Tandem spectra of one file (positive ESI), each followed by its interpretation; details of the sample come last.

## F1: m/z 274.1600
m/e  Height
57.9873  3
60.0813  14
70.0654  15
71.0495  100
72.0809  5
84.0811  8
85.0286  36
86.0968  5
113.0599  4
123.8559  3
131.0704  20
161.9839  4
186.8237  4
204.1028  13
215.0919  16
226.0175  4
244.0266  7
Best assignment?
Low-mass fragments fit 85.0286 C4H5O2+, 84.0811 C5H10N+, 71.0495 C4H7O+, 70.0654 C4H8N+, 60.0813 C3H10N+. Often a marker: 85.0286 (the acylcarnitine marker), 70.0654 (proline immonium); isomers are possible. Observed at 0.6 min.

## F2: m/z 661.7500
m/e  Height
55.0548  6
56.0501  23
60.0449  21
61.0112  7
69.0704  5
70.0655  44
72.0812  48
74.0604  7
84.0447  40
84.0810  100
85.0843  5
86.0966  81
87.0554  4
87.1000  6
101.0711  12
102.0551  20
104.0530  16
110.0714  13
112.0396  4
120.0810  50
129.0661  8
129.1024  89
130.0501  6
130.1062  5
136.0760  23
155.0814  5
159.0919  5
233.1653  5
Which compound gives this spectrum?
Low-mass fragments fit 159.0919 C10H11N2+, 136.0760 C8H10NO+, 130.0501 C5H8NO3+, 129.1024 C6H13N2O+, 129.0661 C5H9N2O2+, 120.0810 C8H10N+, 110.0714 C5H8N3+, 102.0551 C4H8NO2+, 101.0711 C4H9N2O+, 86.0966 C5H12N+, 84.0810 C5H10N+, 84.0447 C4H6NO+, 74.0604 C3H8NO+, 72.0812 C4H10N+, 70.0655 C4H8N+, 69.0704 C5H9+, 60.0449 C2H6NO+, 56.0501 C3H6N+, 55.0548 C4H7+. Often a marker: 136.0760 (tyrosine immonium), 120.0810 (phenylalanine immonium), 86.0966 (leucine or isoleucine immonium); isomers are possible. Observed at 3.7 min.

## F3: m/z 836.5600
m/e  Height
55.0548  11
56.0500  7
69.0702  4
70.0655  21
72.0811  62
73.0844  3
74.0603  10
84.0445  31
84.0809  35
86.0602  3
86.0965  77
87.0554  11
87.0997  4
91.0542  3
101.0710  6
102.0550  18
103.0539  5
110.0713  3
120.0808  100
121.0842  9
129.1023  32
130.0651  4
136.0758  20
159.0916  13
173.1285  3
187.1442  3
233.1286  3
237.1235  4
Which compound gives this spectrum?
Low-mass fragments fit 159.0916 C10H11N2+, 136.0758 C8H10NO+, 129.1023 C6H13N2O+, 120.0808 C8H10N+, 102.0550 C4H8NO2+, 101.0710 C4H9N2O+, 87.0554 C3H7N2O+, 86.0965 C5H12N+, 84.0809 C5H10N+, 84.0445 C4H6NO+, 74.0603 C3H8NO+, 72.0811 C4H10N+, 70.0655 C4H8N+, 56.0500 C3H6N+, 55.0548 C4H7+. Often a marker: 136.0758 (tyrosine immonium), 120.0808 (phenylalanine immonium), 86.0965 (leucine or isoleucine immonium); isomers are possible. Observed at 4.1 min.

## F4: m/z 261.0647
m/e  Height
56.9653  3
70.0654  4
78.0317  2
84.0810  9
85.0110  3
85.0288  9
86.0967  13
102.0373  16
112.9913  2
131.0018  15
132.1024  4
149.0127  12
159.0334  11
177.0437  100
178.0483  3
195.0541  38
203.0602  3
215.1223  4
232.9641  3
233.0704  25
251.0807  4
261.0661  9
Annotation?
Neutral losses: CO to 233.0704. Low-mass fragments fit 86.0967 C5H12N+, 85.0288 C4H5O2+, 84.0810 C5H10N+. Ranked ion formulas (unconfirmed): C8H13N4O4S+ (85% of fragment height). Observed at 2.5 min.

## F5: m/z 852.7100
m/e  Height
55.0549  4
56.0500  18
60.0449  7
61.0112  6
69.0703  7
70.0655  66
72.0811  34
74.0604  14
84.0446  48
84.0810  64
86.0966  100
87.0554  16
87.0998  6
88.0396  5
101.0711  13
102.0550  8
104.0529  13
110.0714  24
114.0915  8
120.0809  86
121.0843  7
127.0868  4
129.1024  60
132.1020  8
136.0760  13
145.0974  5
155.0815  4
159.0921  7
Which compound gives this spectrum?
Low-mass fragments fit 159.0921 C10H11N2+, 145.0974 C6H13N2O2+, 136.0760 C8H10NO+, 132.1020 C6H14NO2+, 129.1024 C6H13N2O+, 120.0809 C8H10N+, 114.0915 C6H12NO+, 110.0714 C5H8N3+, 102.0550 C4H8NO2+, 101.0711 C4H9N2O+, 88.0396 C3H6NO2+, 87.0554 C3H7N2O+, 86.0966 C5H12N+, 84.0810 C5H10N+, 84.0446 C4H6NO+, 74.0604 C3H8NO+, 72.0811 C4H10N+, 70.0655 C4H8N+, 69.0703 C5H9+, 60.0449 C2H6NO+, 56.0500 C3H6N+. Often a marker: 120.0809 (phenylalanine immonium), 110.0714 (histidine immonium), 86.0966 (leucine or isoleucine immonium); isomers are possible. Observed at 4.2 min.

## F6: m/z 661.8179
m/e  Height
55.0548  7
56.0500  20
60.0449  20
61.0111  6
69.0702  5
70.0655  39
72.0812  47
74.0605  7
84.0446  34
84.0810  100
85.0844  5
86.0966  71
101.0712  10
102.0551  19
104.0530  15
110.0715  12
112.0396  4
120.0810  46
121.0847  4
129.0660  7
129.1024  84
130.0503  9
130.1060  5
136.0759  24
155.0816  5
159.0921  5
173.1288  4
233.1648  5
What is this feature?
Low-mass fragments fit 159.0921 C10H11N2+, 136.0759 C8H10NO+, 130.0503 C5H8NO3+, 129.1024 C6H13N2O+, 129.0660 C5H9N2O2+, 120.0810 C8H10N+, 110.0715 C5H8N3+, 102.0551 C4H8NO2+, 101.0712 C4H9N2O+, 86.0966 C5H12N+, 84.0810 C5H10N+, 84.0446 C4H6NO+, 74.0605 C3H8NO+, 72.0812 C4H10N+, 70.0655 C4H8N+, 60.0449 C2H6NO+, 56.0500 C3H6N+, 55.0548 C4H7+. Often a marker: 136.0759 (tyrosine immonium), 120.0810 (phenylalanine immonium), 86.0966 (leucine or isoleucine immonium); isomers are possible. Observed at 3.7 min.

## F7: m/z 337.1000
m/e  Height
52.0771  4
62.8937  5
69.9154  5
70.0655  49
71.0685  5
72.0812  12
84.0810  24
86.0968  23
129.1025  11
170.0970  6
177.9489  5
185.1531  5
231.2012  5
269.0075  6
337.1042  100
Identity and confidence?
Low-mass fragments fit 170.0970 C12H12N+, 129.1025 C6H13N2O+, 86.0968 C5H12N+, 84.0810 C5H10N+, 72.0812 C4H10N+, 70.0655 C4H8N+. Often a marker: 86.0968 (leucine or isoleucine immonium), 84.0810 (lysine or pipecolate immonium), 70.0655 (proline immonium); isomers are possible. Ranked ion formulas (unconfirmed): C19H17N2O2S+ (59% of fragment height); C13H18N2NaO7+ (59% of fragment height). Observed at 0.5 min.

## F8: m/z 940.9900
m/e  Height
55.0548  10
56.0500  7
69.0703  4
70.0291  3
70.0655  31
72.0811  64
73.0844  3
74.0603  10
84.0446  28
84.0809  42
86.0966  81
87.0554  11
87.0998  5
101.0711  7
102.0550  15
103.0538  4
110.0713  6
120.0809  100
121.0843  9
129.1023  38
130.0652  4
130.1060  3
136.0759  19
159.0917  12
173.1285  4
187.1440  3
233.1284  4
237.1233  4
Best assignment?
Low-mass fragments fit 159.0917 C10H11N2+, 136.0759 C8H10NO+, 129.1023 C6H13N2O+, 120.0809 C8H10N+, 110.0713 C5H8N3+, 102.0550 C4H8NO2+, 101.0711 C4H9N2O+, 87.0554 C3H7N2O+, 86.0966 C5H12N+, 84.0809 C5H10N+, 84.0446 C4H6NO+, 74.0603 C3H8NO+, 72.0811 C4H10N+, 70.0655 C4H8N+, 56.0500 C3H6N+, 55.0548 C4H7+. Often a marker: 136.0759 (tyrosine immonium), 120.0809 (phenylalanine immonium), 86.0966 (leucine or isoleucine immonium); isomers are possible. Observed at 4.1 min.

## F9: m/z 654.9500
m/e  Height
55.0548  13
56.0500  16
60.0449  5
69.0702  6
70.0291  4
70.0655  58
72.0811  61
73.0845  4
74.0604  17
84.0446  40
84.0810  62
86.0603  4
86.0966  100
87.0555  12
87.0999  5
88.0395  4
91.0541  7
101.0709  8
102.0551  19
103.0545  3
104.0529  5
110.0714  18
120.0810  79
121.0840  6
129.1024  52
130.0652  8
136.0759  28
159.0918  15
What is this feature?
Low-mass fragments fit 159.0918 C10H11N2+, 136.0759 C8H10NO+, 130.0652 C9H8N+, 129.1024 C6H13N2O+, 120.0810 C8H10N+, 110.0714 C5H8N3+, 102.0551 C4H8NO2+, 101.0709 C4H9N2O+, 91.0541 C7H7+, 87.0555 C3H7N2O+, 86.0966 C5H12N+, 84.0810 C5H10N+, 84.0446 C4H6NO+, 74.0604 C3H8NO+, 72.0811 C4H10N+, 70.0655 C4H8N+, 69.0702 C5H9+, 56.0500 C3H6N+, 55.0548 C4H7+. Often a marker: 136.0759 (tyrosine immonium), 120.0810 (phenylalanine immonium), 110.0714 (histidine immonium); isomers are possible. Observed at 4.1 min.

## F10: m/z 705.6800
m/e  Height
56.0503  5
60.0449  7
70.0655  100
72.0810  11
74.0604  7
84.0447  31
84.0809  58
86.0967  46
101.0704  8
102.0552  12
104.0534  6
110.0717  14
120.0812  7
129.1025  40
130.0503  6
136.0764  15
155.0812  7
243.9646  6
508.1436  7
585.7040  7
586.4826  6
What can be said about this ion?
Low-mass fragments fit 136.0764 C8H10NO+, 130.0503 C5H8NO3+, 129.1025 C6H13N2O+, 120.0812 C8H10N+, 102.0552 C4H8NO2+, 101.0704 C4H9N2O+, 86.0967 C5H12N+, 84.0809 C5H10N+, 84.0447 C4H6NO+, 74.0604 C3H8NO+, 72.0810 C4H10N+, 70.0655 C4H8N+, 60.0449 C2H6NO+. Often a marker: 86.0967 (leucine or isoleucine immonium), 84.0809 (lysine or pipecolate immonium), 84.0447 (glutamate or glutamine fragment); isomers are possible. Observed at 2.8 min.

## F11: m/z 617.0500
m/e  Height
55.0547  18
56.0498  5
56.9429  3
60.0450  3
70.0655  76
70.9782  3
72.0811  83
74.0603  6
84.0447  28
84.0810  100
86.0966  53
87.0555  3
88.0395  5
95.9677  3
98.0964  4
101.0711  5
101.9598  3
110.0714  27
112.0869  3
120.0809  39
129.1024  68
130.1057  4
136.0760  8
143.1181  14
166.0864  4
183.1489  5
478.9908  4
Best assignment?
Low-mass fragments fit 143.1181 C7H15N2O+, 136.0760 C8H10NO+, 129.1024 C6H13N2O+, 120.0809 C8H10N+, 110.0714 C5H8N3+, 101.0711 C4H9N2O+, 88.0395 C3H6NO2+, 86.0966 C5H12N+, 84.0810 C5H10N+, 84.0447 C4H6NO+, 74.0603 C3H8NO+, 72.0811 C4H10N+, 70.0655 C4H8N+, 55.0547 C4H7+. Often a marker: 120.0809 (phenylalanine immonium), 110.0714 (histidine immonium), 86.0966 (leucine or isoleucine immonium); isomers are possible. Observed at 3.0 min.

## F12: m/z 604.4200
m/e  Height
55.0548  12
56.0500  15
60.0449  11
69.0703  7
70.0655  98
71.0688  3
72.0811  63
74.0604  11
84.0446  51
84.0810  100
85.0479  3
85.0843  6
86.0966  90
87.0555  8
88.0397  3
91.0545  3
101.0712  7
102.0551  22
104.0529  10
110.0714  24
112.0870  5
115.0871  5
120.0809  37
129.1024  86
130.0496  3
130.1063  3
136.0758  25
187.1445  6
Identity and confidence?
Low-mass fragments fit 136.0758 C8H10NO+, 129.1024 C6H13N2O+, 120.0809 C8H10N+, 115.0871 C5H11N2O+, 110.0714 C5H8N3+, 102.0551 C4H8NO2+, 101.0712 C4H9N2O+, 87.0555 C3H7N2O+, 86.0966 C5H12N+, 84.0810 C5H10N+, 84.0446 C4H6NO+, 74.0604 C3H8NO+, 72.0811 C4H10N+, 70.0655 C4H8N+, 69.0703 C5H9+, 60.0449 C2H6NO+, 56.0500 C3H6N+, 55.0548 C4H7+. Often a marker: 136.0758 (tyrosine immonium), 120.0809 (phenylalanine immonium), 110.0714 (histidine immonium); isomers are possible. Observed at 3.8 min.

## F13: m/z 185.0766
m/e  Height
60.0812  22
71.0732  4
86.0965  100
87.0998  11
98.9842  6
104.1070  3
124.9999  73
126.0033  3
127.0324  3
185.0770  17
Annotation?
[M]+ of C5H15NO4P: Phosphocholine, C[N+](C)(C)CCOP(=O)([O-])O. The selected precursor is its M+1 isotope peak. Observed at 0.3 min.

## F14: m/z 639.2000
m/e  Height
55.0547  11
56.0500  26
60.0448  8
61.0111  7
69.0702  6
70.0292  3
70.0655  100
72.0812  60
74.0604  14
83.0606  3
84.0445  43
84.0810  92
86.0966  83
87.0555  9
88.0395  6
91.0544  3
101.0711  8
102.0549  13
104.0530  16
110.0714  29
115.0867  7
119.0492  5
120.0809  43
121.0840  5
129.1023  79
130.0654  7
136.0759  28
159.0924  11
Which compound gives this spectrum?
Low-mass fragments fit 159.0924 C10H11N2+, 136.0759 C8H10NO+, 130.0654 C9H8N+, 129.1023 C6H13N2O+, 120.0809 C8H10N+, 115.0867 C5H11N2O+, 110.0714 C5H8N3+, 102.0549 C4H8NO2+, 101.0711 C4H9N2O+, 88.0395 C3H6NO2+, 87.0555 C3H7N2O+, 86.0966 C5H12N+, 84.0810 C5H10N+, 84.0445 C4H6NO+, 74.0604 C3H8NO+, 72.0812 C4H10N+, 70.0655 C4H8N+, 69.0702 C5H9+, 60.0448 C2H6NO+, 56.0500 C3H6N+, 55.0547 C4H7+. Often a marker: 136.0759 (tyrosine immonium), 120.0809 (phenylalanine immonium), 110.0714 (histidine immonium); isomers are possible. Ranked ion formulas (unconfirmed): C32H35N2O10S+ (95% of fragment height). Observed at 4.0 min.

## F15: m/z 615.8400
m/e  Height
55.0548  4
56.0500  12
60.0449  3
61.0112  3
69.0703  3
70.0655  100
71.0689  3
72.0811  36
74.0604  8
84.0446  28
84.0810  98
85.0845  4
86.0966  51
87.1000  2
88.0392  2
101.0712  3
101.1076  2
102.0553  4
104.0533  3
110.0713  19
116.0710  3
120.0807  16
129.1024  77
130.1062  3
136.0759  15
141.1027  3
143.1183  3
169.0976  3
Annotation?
Low-mass fragments fit 136.0759 C8H10NO+, 129.1024 C6H13N2O+, 120.0807 C8H10N+, 110.0713 C5H8N3+, 86.0966 C5H12N+, 84.0810 C5H10N+, 84.0446 C4H6NO+, 74.0604 C3H8NO+, 72.0811 C4H10N+, 70.0655 C4H8N+, 56.0500 C3H6N+. Often a marker: 120.0807 (phenylalanine immonium), 110.0713 (histidine immonium), 86.0966 (leucine or isoleucine immonium); isomers are possible. Observed at 3.3 min.

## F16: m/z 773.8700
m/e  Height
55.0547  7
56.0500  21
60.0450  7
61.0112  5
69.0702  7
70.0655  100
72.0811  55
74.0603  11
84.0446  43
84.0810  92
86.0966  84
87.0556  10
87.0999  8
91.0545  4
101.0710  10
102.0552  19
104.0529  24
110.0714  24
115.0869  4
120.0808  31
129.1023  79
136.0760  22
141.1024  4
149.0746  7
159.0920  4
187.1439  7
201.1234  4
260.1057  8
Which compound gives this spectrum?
Low-mass fragments fit 136.0760 C8H10NO+, 129.1023 C6H13N2O+, 120.0808 C8H10N+, 110.0714 C5H8N3+, 102.0552 C4H8NO2+, 101.0710 C4H9N2O+, 87.0556 C3H7N2O+, 86.0966 C5H12N+, 84.0810 C5H10N+, 84.0446 C4H6NO+, 74.0603 C3H8NO+, 72.0811 C4H10N+, 70.0655 C4H8N+, 69.0702 C5H9+, 60.0450 C2H6NO+, 56.0500 C3H6N+, 55.0547 C4H7+. Often a marker: 136.0760 (tyrosine immonium), 120.0808 (phenylalanine immonium), 110.0714 (histidine immonium); isomers are possible. Observed at 3.7 min.

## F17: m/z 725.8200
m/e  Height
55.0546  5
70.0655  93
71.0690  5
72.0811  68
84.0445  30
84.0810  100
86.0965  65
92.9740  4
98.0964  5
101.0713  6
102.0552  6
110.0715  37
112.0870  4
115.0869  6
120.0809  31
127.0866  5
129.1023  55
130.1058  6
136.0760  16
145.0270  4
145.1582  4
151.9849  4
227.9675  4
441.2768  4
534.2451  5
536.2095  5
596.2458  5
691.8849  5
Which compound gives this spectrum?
Low-mass fragments fit 136.0760 C8H10NO+, 129.1023 C6H13N2O+, 127.0866 C6H11N2O+, 120.0809 C8H10N+, 115.0869 C5H11N2O+, 110.0715 C5H8N3+, 102.0552 C4H8NO2+, 101.0713 C4H9N2O+, 86.0965 C5H12N+, 84.0810 C5H10N+, 84.0445 C4H6NO+, 72.0811 C4H10N+, 70.0655 C4H8N+. Often a marker: 136.0760 (tyrosine immonium), 120.0809 (phenylalanine immonium), 110.0715 (histidine immonium); isomers are possible. Observed at 3.1 min.

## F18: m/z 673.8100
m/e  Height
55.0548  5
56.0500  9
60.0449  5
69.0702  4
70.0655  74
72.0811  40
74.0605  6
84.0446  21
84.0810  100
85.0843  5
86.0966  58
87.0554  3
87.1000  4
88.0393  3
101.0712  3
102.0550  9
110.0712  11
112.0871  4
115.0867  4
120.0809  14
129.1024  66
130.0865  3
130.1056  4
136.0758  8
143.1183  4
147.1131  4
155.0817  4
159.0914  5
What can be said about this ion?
Low-mass fragments fit 159.0914 C10H11N2+, 136.0758 C8H10NO+, 129.1024 C6H13N2O+, 120.0809 C8H10N+, 110.0712 C5H8N3+, 102.0550 C4H8NO2+, 86.0966 C5H12N+, 84.0810 C5H10N+, 84.0446 C4H6NO+, 74.0605 C3H8NO+, 72.0811 C4H10N+, 70.0655 C4H8N+, 60.0449 C2H6NO+, 56.0500 C3H6N+, 55.0548 C4H7+. Often a marker: 86.0966 (leucine or isoleucine immonium), 84.0810 (lysine or pipecolate immonium), 84.0446 (glutamate or glutamine fragment); isomers are possible. Observed at 3.4 min.

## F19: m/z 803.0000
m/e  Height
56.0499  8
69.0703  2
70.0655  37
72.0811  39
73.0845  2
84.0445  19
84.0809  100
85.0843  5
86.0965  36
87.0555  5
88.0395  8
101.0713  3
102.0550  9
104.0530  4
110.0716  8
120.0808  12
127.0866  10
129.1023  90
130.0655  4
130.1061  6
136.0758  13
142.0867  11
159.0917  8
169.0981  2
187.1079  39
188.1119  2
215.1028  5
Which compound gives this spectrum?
Low-mass fragments fit 159.0917 C10H11N2+, 142.0867 C7H12NO2+, 136.0758 C8H10NO+, 129.1023 C6H13N2O+, 127.0866 C6H11N2O+, 120.0808 C8H10N+, 102.0550 C4H8NO2+, 88.0395 C3H6NO2+, 87.0555 C3H7N2O+, 86.0965 C5H12N+, 84.0809 C5H10N+, 84.0445 C4H6NO+, 72.0811 C4H10N+, 70.0655 C4H8N+, 56.0499 C3H6N+. Often a marker: 86.0965 (leucine or isoleucine immonium), 84.0809 (lysine or pipecolate immonium), 84.0445 (glutamate or glutamine fragment); isomers are possible. Observed at 3.5 min.

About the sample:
Species: Mus musculus
MS platform: Q Exactive
Preparation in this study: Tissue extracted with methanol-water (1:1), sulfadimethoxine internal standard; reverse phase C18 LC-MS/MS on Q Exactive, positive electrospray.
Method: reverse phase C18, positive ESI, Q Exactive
Extract: methanol-water (1:1)
Material: jejunum
Title: ABX 3D Mouse Plates 1-16
